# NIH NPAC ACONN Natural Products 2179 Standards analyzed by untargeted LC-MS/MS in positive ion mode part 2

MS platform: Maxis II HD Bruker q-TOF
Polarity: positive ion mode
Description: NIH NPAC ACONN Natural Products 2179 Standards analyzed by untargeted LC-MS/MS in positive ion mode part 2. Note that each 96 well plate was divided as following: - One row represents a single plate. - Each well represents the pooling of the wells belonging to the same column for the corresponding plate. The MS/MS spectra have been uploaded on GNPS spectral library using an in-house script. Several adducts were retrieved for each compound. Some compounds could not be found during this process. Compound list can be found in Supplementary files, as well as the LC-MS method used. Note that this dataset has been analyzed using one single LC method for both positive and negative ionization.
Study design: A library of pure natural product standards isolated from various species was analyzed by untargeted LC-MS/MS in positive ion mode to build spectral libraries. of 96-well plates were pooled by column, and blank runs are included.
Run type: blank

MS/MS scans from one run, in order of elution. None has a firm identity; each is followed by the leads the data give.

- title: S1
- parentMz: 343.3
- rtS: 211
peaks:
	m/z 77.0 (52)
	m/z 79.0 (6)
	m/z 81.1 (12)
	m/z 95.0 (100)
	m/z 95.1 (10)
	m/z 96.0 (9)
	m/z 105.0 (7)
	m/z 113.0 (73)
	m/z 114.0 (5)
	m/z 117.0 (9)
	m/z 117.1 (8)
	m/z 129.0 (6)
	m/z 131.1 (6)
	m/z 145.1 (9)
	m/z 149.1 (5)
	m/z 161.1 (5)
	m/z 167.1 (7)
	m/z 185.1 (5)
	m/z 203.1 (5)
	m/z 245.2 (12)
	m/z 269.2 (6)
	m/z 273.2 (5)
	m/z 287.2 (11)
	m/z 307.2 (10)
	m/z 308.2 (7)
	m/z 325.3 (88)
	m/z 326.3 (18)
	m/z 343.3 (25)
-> Best ion formula, uncertain: C20H39O2S+.
Candidates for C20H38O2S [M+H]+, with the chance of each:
CCCCCC=CCC=CCCCCCCCCS(=O)CCO (in silico) (10%)
not listed (90%)

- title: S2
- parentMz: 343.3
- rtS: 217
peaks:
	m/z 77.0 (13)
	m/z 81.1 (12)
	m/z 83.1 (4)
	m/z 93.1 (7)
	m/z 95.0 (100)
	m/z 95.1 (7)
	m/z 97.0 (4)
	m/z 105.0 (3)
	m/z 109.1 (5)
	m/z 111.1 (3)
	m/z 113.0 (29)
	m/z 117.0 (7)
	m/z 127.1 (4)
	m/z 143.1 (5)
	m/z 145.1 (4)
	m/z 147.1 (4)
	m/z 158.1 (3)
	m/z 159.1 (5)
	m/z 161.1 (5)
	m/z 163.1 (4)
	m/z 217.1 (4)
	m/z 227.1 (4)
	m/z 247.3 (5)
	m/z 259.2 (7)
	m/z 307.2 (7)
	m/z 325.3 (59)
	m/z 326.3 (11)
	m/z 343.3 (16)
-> Best ion formula, uncertain: C20H39O2S+.
Candidates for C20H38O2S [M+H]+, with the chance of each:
CCCCCC=CCC=CCCCCCCCCS(=O)CCO (in silico) (10%)
not listed (90%)

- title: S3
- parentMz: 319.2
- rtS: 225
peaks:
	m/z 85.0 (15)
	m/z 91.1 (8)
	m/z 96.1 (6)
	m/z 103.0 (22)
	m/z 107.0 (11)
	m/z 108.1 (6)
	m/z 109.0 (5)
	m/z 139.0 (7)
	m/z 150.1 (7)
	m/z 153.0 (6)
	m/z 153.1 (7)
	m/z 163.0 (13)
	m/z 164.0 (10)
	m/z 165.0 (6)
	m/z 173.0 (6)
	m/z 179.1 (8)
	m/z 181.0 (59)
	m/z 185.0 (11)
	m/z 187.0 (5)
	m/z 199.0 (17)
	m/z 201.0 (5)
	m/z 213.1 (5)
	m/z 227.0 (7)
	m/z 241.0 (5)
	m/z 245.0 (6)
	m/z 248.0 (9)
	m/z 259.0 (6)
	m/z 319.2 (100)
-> Best ion formula, uncertain: C20H31O3+. A better scan would help confirm this.

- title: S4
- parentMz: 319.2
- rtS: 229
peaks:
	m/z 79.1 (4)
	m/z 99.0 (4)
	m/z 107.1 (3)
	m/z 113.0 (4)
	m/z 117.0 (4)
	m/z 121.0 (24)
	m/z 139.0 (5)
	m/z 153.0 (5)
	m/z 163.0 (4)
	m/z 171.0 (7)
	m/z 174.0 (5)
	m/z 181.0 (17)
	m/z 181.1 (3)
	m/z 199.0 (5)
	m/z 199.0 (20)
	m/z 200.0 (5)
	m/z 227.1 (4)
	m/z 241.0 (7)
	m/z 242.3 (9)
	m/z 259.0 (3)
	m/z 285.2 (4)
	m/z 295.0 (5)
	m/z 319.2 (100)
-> Best ion formula, uncertain: C20H31O3+. A better scan would help confirm this.

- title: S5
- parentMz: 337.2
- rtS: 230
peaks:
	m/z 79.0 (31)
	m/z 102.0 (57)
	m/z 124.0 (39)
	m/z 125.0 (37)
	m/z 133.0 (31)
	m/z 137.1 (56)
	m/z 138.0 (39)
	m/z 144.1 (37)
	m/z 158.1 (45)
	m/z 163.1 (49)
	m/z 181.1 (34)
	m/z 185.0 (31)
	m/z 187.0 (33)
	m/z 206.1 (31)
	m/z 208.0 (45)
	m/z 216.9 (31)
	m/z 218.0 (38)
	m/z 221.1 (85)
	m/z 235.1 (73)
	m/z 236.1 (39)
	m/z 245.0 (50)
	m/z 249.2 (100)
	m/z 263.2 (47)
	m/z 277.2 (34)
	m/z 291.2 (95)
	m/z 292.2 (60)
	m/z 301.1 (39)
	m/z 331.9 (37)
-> Best ion formula, uncertain: C20H33O4+.

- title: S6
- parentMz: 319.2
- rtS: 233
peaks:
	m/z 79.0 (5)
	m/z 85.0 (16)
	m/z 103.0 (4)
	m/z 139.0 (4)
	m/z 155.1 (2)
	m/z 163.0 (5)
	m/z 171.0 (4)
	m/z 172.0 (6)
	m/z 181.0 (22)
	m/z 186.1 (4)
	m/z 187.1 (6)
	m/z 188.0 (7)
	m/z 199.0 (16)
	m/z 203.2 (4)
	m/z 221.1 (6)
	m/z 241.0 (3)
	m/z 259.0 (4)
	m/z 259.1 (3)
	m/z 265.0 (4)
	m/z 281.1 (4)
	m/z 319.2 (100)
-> The ion is C20H31O3+. A better scan would help confirm this.

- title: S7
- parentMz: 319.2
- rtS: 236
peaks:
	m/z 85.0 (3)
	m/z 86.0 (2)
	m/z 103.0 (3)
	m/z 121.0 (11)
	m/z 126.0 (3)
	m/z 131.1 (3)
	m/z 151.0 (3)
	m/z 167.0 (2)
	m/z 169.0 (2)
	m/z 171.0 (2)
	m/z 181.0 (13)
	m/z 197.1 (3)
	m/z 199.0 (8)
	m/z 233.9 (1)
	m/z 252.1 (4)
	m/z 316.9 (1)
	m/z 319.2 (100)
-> Best ion formula, uncertain: C20H31O3+. A better scan would help confirm this.

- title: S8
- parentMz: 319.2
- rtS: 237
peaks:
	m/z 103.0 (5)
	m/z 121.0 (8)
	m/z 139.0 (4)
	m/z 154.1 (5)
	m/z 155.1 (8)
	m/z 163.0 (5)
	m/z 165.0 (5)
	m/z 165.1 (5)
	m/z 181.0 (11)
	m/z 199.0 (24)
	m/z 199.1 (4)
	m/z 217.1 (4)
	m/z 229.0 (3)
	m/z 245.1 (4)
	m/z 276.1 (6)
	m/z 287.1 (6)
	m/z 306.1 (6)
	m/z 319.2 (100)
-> The ion is C20H31O3+. A better scan would help confirm this.

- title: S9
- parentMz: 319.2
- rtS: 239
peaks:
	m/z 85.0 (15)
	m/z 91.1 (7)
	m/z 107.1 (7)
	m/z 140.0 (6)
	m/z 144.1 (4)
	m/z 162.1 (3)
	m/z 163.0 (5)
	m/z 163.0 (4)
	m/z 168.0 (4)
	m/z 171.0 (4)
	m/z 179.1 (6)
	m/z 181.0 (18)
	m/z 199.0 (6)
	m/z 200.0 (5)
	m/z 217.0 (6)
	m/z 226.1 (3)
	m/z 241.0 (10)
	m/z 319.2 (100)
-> Best ion formula, uncertain: C20H31O3+. A better scan would help confirm this.

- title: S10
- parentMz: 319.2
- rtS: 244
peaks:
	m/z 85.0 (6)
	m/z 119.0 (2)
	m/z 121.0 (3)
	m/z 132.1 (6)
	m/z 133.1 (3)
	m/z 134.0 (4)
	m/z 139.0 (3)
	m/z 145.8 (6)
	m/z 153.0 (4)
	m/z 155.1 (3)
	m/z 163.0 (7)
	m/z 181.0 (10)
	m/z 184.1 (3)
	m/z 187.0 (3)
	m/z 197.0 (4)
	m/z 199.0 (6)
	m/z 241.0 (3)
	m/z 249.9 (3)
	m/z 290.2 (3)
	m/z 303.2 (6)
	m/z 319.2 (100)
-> Best ion formula, uncertain: C20H31O3+. A better scan would help confirm this.

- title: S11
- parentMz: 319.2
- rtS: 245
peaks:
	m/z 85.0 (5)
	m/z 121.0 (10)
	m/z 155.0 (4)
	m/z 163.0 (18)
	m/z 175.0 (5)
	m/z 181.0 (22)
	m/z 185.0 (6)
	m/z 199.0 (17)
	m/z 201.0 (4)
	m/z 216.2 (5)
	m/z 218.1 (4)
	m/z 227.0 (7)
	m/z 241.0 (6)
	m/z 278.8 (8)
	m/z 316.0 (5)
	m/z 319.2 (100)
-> Best ion formula, uncertain: C20H31O3+. A better scan would help confirm this.

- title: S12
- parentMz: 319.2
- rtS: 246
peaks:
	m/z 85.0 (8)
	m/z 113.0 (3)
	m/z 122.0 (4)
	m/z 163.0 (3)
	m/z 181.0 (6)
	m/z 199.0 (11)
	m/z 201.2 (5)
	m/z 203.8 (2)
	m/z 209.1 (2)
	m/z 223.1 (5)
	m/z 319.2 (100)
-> Best ion formula, uncertain: C20H31O3+. A better scan would help confirm this.

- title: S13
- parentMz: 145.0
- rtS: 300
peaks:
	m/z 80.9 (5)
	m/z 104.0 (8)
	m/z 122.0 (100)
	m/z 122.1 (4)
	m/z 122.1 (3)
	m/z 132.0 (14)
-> Reads as iron adduct ion (FeC3H7NO2+). A better scan would help confirm this.

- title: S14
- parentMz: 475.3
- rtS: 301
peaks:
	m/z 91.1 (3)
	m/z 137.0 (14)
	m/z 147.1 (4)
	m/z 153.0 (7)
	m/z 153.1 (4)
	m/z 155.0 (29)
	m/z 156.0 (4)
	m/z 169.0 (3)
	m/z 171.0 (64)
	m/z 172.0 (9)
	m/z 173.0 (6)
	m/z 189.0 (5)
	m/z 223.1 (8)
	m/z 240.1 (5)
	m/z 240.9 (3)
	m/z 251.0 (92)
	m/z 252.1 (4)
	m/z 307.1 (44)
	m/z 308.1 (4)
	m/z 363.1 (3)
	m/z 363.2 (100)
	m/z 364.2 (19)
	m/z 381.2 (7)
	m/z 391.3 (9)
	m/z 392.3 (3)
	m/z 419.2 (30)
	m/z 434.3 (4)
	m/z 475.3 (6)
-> C28H44O4P+; most likely C28H43O4P as [M+H]+. No structure assigned. A better scan would help confirm this.
Candidates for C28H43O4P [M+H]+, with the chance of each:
bis(2,4-ditert-butylphenyl) hydrogen phosphate, CC(C)(C)c1ccc(OP(=O)(O)Oc2ccc(C(C)(C)C)cc2C(C)(C)C)c(C(C)(C)C)c1 (47%)
not listed (53%)

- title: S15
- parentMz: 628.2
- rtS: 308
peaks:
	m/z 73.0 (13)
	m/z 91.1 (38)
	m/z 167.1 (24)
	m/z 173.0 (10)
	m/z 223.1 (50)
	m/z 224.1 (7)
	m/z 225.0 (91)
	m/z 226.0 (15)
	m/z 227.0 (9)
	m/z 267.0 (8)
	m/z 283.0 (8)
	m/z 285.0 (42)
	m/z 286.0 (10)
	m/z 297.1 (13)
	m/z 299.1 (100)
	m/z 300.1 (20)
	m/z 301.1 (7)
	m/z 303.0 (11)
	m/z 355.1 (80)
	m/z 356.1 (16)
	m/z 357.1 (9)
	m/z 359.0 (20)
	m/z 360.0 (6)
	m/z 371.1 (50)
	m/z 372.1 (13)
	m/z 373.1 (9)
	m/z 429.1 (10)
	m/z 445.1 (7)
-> Likely siloxane background ion.

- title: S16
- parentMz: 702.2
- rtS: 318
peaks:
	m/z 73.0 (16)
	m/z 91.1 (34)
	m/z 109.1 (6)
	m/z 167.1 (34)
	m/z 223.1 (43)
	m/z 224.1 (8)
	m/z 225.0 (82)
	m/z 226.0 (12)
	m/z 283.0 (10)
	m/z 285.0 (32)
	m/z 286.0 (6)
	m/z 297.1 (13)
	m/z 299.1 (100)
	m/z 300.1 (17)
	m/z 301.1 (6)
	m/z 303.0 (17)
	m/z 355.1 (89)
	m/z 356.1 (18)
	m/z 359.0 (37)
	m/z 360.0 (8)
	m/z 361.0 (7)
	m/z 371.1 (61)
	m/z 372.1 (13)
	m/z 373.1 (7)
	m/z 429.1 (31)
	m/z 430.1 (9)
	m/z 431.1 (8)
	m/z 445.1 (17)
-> Likely siloxane background ion.

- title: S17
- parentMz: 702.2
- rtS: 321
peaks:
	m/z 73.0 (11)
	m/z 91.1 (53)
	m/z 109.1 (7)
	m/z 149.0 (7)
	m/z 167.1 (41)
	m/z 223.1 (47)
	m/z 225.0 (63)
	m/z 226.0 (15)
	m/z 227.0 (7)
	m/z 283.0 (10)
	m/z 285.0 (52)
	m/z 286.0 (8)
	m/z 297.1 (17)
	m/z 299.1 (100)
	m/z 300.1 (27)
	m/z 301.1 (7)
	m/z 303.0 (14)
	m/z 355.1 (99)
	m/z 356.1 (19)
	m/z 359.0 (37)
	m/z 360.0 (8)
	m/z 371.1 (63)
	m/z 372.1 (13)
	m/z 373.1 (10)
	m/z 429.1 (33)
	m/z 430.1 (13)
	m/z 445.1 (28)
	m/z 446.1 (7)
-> Likely siloxane background ion.

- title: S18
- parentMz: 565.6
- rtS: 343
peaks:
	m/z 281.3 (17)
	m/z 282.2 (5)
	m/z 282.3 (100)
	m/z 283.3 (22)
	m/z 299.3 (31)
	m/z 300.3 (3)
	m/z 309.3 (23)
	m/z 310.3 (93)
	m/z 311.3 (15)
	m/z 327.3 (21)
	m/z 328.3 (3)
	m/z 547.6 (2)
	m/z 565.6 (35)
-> [M+H]+ of C36H72N2O2; probably N-[2-(hexadecanoylamino)ethyl]octadecanamide, CCCCCCCCCCCCCCCCCC(=O)NCCNC(=O)CCCCCCCCCCCCCCC or a near isomer. Likely class: Fatty Acyls.
Candidates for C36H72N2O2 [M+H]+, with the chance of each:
N-[2-(hexadecanoylamino)ethyl]octadecanamide, CCCCCCCCCCCCCCCCCC(=O)NCCNC(=O)CCCCCCCCCCCCCCC (73%)
not listed (27%)

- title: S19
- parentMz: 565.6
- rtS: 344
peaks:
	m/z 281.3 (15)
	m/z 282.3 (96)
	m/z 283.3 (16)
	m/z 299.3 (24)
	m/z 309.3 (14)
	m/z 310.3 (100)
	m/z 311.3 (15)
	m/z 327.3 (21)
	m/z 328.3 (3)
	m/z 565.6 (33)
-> Tentatively N-[2-(hexadecanoylamino)ethyl]octadecanamide, CCCCCCCCCCCCCCCCCC(=O)NCCNC(=O)CCCCCCCCCCCCCCC or a related isomer (C36H72N2O2, [M+H]+). A better scan would help confirm this.
Candidates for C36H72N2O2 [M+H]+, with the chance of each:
N-[2-(hexadecanoylamino)ethyl]octadecanamide, CCCCCCCCCCCCCCCCCC(=O)NCCNC(=O)CCCCCCCCCCCCCCC (69%)
not listed (31%)
